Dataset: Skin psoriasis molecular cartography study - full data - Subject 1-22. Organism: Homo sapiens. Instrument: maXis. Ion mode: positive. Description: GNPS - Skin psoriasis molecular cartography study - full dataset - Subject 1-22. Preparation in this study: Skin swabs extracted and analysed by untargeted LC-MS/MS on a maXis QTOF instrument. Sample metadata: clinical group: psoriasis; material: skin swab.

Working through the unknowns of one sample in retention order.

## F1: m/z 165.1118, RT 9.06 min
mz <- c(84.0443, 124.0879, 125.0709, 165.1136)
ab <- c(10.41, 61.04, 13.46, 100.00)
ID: Tentative composition C8H13N4+. (p = 0.90).
Fragment ions: 165.1136 precursor | 124.0879 C6H10N3+ (C2H3N lost)

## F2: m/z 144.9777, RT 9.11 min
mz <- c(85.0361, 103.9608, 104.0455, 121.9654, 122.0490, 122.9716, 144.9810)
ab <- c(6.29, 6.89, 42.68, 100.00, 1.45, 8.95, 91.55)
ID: Likely inorganic or metal-containing ion. (p = 0.80)

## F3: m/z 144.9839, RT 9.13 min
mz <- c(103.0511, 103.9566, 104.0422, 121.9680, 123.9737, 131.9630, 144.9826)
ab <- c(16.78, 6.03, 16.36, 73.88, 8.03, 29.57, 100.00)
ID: Tentative composition C5H2N2NaS+. A better scan would help confirm this. Some main peaks are unassigned, so the spectrum may be mixed.

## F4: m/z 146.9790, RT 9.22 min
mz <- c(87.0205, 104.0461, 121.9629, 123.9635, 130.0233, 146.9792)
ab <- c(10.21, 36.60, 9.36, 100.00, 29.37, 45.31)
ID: Likely inorganic or metal-containing ion. (p = 0.80)

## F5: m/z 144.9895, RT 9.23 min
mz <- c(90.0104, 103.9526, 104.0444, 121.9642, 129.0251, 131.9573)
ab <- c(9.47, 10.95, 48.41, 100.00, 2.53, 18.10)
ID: Likely inorganic or metal-containing ion. (p = 0.80)

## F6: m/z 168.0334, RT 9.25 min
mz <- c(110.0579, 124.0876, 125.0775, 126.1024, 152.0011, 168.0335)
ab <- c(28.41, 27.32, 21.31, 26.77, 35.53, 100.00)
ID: Tentative composition C5H6N5S+.

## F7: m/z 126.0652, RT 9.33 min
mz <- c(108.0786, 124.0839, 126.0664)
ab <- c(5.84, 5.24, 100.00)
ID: Tentative composition C5H8N3O+.

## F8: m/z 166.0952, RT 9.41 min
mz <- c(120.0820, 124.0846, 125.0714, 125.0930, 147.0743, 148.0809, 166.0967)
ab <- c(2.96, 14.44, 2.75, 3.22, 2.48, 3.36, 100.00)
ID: Mass differences fit C2H2O to 124.0846.

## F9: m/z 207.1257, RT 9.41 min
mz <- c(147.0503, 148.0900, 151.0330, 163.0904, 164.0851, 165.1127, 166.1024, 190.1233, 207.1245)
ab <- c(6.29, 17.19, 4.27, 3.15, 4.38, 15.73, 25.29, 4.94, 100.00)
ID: Tentative composition C10H15N4O+. A better scan would help confirm this.

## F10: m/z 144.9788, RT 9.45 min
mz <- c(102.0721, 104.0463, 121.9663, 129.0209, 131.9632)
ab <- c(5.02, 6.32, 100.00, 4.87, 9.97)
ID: Likely inorganic or metal-containing ion. A better scan would help confirm this. (p = 0.65)

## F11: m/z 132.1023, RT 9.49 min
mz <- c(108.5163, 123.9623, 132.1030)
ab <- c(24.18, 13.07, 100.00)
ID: Tentative composition C6H14NO2+. A better scan would help confirm this.

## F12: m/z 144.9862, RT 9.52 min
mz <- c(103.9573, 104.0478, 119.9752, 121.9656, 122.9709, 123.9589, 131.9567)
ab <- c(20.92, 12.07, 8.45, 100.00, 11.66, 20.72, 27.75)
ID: Likely inorganic or metal-containing ion. (p = 0.80)

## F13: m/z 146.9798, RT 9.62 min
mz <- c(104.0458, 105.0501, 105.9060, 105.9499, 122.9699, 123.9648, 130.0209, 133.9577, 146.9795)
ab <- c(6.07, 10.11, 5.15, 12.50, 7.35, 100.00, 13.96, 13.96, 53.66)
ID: Likely inorganic or metal-containing ion. (p = 0.80)

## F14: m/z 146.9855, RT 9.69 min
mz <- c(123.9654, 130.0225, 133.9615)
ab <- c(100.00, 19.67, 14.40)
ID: Likely inorganic or metal-containing ion. A better scan would help confirm this. (p = 0.60)

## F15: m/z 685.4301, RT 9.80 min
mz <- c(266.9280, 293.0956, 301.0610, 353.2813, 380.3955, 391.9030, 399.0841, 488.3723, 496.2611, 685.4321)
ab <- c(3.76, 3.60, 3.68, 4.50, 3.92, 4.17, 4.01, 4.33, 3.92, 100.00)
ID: Tentative composition C42H63NaO4P+. Another ion of the same compound would help confirm this.
